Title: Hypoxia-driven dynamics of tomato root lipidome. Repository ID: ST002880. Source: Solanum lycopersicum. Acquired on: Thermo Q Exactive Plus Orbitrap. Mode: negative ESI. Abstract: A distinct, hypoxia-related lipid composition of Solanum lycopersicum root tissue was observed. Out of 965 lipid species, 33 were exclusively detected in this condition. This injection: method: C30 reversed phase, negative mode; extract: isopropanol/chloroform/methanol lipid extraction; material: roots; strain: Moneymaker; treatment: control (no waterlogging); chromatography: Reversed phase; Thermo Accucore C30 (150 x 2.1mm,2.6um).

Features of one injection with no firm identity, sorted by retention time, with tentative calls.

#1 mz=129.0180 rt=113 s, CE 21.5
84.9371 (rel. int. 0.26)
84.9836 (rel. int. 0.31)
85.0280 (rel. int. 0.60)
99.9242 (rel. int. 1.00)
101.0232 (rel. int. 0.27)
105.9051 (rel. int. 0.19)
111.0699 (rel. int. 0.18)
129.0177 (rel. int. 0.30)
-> Likely inorganic or metal-containing ion. Confidence 0.80. The spectrum may be mixed.

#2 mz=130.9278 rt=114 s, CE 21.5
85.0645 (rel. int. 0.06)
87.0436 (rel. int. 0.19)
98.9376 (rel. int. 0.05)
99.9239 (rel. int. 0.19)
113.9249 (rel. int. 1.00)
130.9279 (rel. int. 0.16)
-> Likely inorganic or metal-containing ion. Confidence 0.80.

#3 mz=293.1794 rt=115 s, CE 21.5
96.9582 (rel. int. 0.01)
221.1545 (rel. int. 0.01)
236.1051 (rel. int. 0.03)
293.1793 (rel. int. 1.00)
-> Likely Myristyl sulfate, CCCCCCCCCCCCCCOS(=O)(=O)O or a close isomer (C14H30O4S, [M-H]-).

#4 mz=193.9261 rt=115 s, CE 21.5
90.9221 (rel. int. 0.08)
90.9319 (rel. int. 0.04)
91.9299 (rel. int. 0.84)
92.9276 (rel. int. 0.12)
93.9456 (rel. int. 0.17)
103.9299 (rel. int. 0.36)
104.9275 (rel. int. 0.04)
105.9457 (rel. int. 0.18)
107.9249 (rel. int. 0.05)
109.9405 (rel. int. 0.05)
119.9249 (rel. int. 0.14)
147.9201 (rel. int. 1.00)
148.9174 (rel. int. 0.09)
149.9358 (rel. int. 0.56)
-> Likely inorganic or metal-containing ion. Confidence 0.80.

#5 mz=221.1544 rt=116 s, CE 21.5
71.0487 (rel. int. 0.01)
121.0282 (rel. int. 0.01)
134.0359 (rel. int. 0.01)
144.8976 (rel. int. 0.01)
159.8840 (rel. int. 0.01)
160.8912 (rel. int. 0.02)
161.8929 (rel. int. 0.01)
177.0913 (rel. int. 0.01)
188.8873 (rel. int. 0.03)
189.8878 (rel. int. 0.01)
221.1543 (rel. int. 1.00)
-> Likely inorganic or metal-containing ion. A better scan would help confirm this. Confidence 0.78.

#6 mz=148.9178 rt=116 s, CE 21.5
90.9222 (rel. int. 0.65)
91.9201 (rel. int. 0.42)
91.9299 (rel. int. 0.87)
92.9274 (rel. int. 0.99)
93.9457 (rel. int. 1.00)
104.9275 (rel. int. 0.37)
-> Likely inorganic or metal-containing ion. Confidence 0.80.

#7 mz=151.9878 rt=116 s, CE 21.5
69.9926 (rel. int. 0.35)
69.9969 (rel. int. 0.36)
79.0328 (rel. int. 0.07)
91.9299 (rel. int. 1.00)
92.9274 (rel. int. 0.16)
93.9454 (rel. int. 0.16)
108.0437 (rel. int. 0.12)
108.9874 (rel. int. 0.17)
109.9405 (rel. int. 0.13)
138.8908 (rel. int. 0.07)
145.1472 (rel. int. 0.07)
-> Likely inorganic or metal-containing ion. A better scan would help confirm this. Confidence 0.78.

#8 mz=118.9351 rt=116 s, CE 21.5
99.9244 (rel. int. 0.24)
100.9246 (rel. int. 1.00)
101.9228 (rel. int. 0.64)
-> Likely inorganic or metal-containing ion. A better scan would help confirm this. Confidence 0.78. The spectrum may be mixed.
